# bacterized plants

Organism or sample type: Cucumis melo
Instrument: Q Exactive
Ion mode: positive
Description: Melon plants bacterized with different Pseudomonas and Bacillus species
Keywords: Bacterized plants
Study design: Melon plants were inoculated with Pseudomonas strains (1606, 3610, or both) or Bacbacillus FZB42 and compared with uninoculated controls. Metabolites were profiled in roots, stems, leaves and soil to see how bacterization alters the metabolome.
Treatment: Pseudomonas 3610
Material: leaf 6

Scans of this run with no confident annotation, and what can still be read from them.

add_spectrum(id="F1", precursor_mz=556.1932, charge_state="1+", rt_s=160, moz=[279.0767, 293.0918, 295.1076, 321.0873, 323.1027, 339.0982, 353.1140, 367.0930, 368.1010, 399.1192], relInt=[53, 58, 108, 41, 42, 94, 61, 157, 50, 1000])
Tentative formulas, best first: C27H30N3O10+ (100% of fragment height).

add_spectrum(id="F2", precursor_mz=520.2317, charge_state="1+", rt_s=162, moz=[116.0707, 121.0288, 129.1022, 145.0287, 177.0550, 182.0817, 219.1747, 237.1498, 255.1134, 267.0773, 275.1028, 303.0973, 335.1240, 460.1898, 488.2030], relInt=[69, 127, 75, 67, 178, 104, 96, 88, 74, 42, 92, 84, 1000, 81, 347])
Small ions: 129.1022 C6H13N2O+, 116.0707 C5H10NO2+.

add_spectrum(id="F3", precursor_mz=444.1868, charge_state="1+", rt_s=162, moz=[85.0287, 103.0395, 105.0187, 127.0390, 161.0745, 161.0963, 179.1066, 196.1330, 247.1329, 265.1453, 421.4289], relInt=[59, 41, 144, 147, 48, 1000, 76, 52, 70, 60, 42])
Likely formula C20H26O10 ([M+NH4]+, ion C20H30NO10+). A better scan would help confirm this. (p = 0.88).
Peak formulas, by exact mass: 85.0287 = C4H5O2+; 103.0395 = C4H7O3+; 105.0187 = C3H5O4+; 127.0390 = C6H7O3+; 161.0963 = C11H13O+; 179.1066 = C11H15O2+; 196.1330 = C11H18NO2+; 247.1329 = C15H19O3+

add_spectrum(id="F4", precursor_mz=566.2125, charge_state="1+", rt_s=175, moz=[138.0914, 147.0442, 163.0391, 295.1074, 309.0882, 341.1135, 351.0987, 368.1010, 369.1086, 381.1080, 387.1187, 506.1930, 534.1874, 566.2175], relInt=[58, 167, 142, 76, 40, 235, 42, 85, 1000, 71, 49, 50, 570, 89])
Neutral losses: CH4O to 534.1874. Small ions: 138.0914 C8H12NO+.

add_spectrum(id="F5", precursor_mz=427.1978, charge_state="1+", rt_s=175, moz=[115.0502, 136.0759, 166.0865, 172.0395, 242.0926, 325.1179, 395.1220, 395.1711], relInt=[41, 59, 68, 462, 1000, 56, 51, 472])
Likely formula C22H26N4O5 ([M+H]+, ion C22H27N4O5+). (p = 0.81).
Peak formulas, by exact mass: 115.0502 = C4H7N2O2+; 136.0759 = C8H10NO+; 166.0865 = C9H12NO2+; 172.0395 = C10H6NO2+; 242.0926 = C13H12N3O2+; 325.1179 = C18H17N2O4+; 395.1711 = C21H23N4O4+ (CH4O lost)

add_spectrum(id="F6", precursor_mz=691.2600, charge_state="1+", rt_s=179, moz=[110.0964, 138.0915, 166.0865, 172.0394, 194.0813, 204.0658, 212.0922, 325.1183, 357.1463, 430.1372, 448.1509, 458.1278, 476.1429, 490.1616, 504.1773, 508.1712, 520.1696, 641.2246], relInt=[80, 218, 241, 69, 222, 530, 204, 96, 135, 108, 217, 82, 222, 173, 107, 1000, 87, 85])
Small ions: 138.0915 C8H12NO+, 110.0964 C7H12N+.

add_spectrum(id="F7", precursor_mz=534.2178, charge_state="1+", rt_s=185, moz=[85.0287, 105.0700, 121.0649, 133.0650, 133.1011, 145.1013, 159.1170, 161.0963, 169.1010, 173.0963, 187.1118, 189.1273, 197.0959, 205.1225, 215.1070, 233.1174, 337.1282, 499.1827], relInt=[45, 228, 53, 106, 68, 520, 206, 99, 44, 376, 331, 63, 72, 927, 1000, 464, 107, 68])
Likely formula C23H32O13 ([M+NH4]+, ion C23H36NO13+). A better scan would help confirm this. (p = 0.73).
Peak formulas, by exact mass: 85.0287 = C4H5O2+; 105.0700 = C8H9+; 121.0649 = C8H9O+; 133.0650 = C9H9O+; 133.1011 = C10H13+; 145.1013 = C11H13+; 159.1170 = C12H15+; 161.0963 = C11H13O+; 169.1010 = C13H13+; 173.0963 = C12H13O+; 187.1118 = C13H15O+; 189.1273 = C13H17O+; 197.0959 = C14H13O+; 205.1225 = C13H17O2+; 215.1070 = C14H15O2+; 233.1174 = C14H17O3+; 337.1282 = C17H21O7+; 499.1827 = C23H31O12+ (H2O + NH3 lost)

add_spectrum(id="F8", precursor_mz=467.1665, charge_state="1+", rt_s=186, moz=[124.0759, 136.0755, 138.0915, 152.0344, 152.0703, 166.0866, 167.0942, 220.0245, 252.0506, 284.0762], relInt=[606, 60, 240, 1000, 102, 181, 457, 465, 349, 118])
Tentative formulas, best first: C21H27N2O10+ (96% of fragment height). The first would be C21H26N2O10 as [M+H]+. Under C21H27N2O10+: fragments: 284.0762 C12H14NO7+, 252.0506 C11H10NO6+, 220.0245 C10H6NO5+, 166.0866 C9H12NO2+, 152.0703 C8H10NO2+, 152.0344 C7H6NO3+, 138.0915 C8H12NO+, 136.0755 C8H10NO+, 124.0759 C7H10NO+.

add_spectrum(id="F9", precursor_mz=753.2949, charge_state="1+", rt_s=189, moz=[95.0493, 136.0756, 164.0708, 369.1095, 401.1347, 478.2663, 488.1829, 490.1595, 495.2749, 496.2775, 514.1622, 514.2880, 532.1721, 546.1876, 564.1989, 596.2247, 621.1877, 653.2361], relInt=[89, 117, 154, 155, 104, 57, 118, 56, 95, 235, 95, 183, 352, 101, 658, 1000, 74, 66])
Small ions: 136.0756 C8H10NO+, 95.0493 C6H7O+.

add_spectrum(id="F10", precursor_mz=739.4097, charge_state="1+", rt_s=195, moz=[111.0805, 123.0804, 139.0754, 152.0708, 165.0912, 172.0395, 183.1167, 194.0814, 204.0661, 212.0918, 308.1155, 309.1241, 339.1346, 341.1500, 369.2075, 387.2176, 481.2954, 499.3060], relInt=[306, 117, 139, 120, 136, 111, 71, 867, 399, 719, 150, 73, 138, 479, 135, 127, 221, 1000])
Small ions: 152.0708 C8H10NO2+, 123.0804 C8H11O+, 111.0805 C7H11O+.

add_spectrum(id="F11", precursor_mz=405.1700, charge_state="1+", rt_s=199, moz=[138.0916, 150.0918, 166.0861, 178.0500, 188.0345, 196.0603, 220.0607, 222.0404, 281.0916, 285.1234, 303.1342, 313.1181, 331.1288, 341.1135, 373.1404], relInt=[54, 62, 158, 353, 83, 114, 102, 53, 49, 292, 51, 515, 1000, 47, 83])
Small ions: 150.0918 C9H12NO+, 138.0916 C8H12NO+.

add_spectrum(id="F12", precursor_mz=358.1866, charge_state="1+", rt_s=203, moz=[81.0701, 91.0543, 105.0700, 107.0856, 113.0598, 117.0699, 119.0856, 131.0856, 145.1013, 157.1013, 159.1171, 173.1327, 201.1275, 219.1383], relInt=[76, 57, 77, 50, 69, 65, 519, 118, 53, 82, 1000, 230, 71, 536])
Likely formula C17H24O7 ([M+NH4]+, ion C17H28NO7+). (p = 0.87).
Peak formulas, by exact mass: 81.0701 = C6H9+; 91.0543 = C7H7+; 105.0700 = C8H9+; 107.0856 = C8H11+; 113.0598 = C6H9O2+; 117.0699 = C9H9+; 119.0856 = C9H11+; 131.0856 = C10H11+; 145.1013 = C11H13+; 157.1013 = C12H13+; 159.1171 = C12H15+; 173.1327 = C13H17+; 201.1275 = C14H17O+; 219.1383 = C14H19O2+

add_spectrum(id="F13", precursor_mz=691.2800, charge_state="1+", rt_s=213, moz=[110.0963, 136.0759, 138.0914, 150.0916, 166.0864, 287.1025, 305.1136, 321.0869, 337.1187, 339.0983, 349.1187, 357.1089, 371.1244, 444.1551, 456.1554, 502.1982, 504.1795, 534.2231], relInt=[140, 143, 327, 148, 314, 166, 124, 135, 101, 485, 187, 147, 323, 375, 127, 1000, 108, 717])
Small ions: 150.0916 C9H12NO+, 138.0914 C8H12NO+, 136.0759 C8H10NO+, 110.0963 C7H12N+.

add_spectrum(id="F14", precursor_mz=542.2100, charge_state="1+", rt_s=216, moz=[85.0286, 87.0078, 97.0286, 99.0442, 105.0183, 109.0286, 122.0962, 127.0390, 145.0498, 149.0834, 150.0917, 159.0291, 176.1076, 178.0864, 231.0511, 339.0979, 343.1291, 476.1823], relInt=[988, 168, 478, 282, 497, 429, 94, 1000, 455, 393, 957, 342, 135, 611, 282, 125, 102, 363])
Small ions: 159.0291 C6H7O5+, 150.0917 C9H12NO+, 145.0498 C6H9O4+, 127.0390 C6H7O3+, 122.0962 C8H12N+, 109.0286 C6H5O2+, 105.0183 C3H5O4+, 99.0442 C5H7O2+, 97.0286 C5H5O2+, 87.0078 C3H3O3+, 85.0286 C4H5O2+.

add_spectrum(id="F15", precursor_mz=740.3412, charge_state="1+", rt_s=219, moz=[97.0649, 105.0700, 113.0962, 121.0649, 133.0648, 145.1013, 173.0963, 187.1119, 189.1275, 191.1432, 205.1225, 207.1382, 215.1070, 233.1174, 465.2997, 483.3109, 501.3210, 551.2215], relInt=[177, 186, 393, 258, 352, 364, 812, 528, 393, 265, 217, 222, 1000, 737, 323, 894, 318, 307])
Small ions: 145.1013 C11H13+, 121.0649 C8H9O+, 113.0962 C7H13O+, 105.0700 C8H9+, 97.0649 C6H9O+.

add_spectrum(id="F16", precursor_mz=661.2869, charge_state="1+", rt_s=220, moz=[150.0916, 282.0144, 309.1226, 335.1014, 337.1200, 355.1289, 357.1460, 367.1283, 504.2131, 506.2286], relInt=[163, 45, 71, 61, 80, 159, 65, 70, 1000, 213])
Small ions: 150.0916 C9H12NO+.

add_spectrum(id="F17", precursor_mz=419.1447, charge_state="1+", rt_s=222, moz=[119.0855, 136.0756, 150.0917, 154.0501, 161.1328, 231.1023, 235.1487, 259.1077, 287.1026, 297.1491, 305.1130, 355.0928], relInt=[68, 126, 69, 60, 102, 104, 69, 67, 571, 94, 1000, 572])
Likely formula C20H22N2O8 ([M+H]+, ion C20H23N2O8+). (p = 0.72).
Peak formulas, by exact mass: 119.0855 = C9H11+; 136.0756 = C8H10NO+; 150.0917 = C9H12NO+; 154.0501 = C7H8NO3+; 161.1328 = C12H17+; 231.1023 = C14H15O3+; 235.1487 = C18H19+; 259.1077 = C14H15N2O3+; 287.1026 = C15H15N2O4+; 297.1491 = C19H21O3+; 305.1130 = C15H17N2O5+; 355.0928 = C18H15N2O6+ (C2H8O2 lost)

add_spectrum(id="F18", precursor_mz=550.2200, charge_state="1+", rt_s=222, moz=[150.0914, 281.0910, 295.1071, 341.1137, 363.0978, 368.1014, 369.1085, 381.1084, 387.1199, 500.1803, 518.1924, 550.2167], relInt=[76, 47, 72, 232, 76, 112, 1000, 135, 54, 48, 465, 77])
Ion formula probably C29H32N3O8+. (p = 0.61).
Peak formulas, by exact mass: 150.0914 = C9H12NO+; 295.1071 = C17H15N2O3+; 341.1137 = C18H17N2O5+; 363.0978 = C20H15N2O5+; 368.1014 = C19H16N2O6+•; 369.1085 = C19H17N2O6+; 381.1084 = C20H17N2O6+; 387.1199 = C19H19N2O7+; 500.1803 = C28H26N3O6+ (CH6O2 lost); 518.1924 = C28H28N3O7+ (CH4O lost); 550.2167 = C29H32N3O8+ (precursor)
Candidates for C29H31N3O8 [M+H]+, with the chance of each: COc1ccc(CCNC(=O)Cn2c(=O)n(-c3cc(OC)c(OC)c(OC)c3)c(=O)c3ccccc32)cc1OC (20%); not listed (80%)

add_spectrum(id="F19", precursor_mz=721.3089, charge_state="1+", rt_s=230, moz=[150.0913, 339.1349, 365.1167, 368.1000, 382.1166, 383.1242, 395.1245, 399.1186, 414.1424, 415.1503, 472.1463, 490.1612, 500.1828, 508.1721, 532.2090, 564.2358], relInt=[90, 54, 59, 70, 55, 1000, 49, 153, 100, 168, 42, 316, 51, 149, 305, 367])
Small ions: 150.0913 C9H12NO+. Tentative formulas, best first: C38H49N4O6S2+ (100% of fragment height).

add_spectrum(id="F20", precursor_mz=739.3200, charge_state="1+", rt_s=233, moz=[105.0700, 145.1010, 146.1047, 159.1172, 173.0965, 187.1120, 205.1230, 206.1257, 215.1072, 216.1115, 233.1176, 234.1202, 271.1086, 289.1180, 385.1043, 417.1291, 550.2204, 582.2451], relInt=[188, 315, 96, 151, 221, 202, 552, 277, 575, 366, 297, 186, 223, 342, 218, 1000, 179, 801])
Small ions: 159.1172 C12H15+, 145.1010 C11H13+, 105.0700 C8H9+.

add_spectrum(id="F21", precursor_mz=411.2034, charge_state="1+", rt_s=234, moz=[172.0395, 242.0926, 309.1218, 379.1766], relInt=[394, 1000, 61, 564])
Ion formula probably C22H27N4O4+. (p = 0.75).
Peak formulas, by exact mass: 172.0395 = C10H6NO2+; 242.0926 = C13H12N3O2+; 379.1766 = C21H23N4O3+ (CH4O lost)

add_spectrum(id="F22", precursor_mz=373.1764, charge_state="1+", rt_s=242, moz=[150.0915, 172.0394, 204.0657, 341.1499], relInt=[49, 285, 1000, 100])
Ion formula probably C20H25N2O5+. (p = 0.78).
Peak formulas, by exact mass: 150.0915 = C9H12NO+; 172.0394 = C10H6NO2+; 204.0657 = C11H10NO3+; 341.1499 = C19H21N2O4+ (CH4O lost)

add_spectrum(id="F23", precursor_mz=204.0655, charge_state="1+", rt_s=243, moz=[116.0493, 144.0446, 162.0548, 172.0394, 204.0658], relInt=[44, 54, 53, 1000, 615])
Likely formula C11H9NO3 ([M+H]+, ion C11H10NO3+). (p = 0.84).
Peak formulas, by exact mass: 116.0493 = C8H6N+ (C3H4O3 lost); 144.0446 = C9H6NO+ (C2H4O2 lost); 162.0548 = C9H8NO2+ (C2H2O lost); 172.0394 = C10H6NO2+ (CH4O lost); 204.0658 = C11H10NO3+ (precursor)

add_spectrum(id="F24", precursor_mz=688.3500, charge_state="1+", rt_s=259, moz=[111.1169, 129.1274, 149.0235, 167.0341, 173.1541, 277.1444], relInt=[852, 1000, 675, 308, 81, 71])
Small ions: 173.1541 C10H21O2+, 129.1274 C8H17O+, 111.1169 C8H15+. Tentative formulas, best first: C40H50NO9+ (87% of fragment height).

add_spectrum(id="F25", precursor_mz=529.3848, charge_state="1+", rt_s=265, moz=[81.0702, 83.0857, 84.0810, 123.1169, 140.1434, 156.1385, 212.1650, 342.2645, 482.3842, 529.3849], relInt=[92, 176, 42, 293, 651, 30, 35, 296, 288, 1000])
Likely formula C28H52N2O7 ([M+H]+, ion C28H53N2O7+). (p = 0.87).
Peak formulas, by exact mass: 81.0702 = C6H9+; 83.0857 = C6H11+; 84.0810 = C5H10N+; 123.1169 = C9H15+; 140.1434 = C9H18N+; 156.1385 = C9H18NO+; 212.1650 = C12H22NO2+; 342.2645 = C19H36NO4+; 529.3849 = C28H53N2O7+ (precursor)
